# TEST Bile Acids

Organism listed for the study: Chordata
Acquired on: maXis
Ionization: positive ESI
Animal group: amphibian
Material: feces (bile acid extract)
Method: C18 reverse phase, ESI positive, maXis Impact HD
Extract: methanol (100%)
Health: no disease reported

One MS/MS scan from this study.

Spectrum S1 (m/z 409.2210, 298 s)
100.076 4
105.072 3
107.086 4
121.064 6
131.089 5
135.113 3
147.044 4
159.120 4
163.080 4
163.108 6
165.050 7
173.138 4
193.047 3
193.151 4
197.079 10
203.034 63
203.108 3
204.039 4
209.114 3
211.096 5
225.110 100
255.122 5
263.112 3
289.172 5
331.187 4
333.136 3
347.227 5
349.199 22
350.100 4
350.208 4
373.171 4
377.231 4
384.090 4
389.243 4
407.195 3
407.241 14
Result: Neutral losses: C2H4O2 to 349.199. Small ions: 163.108 C6H15N2O3+.
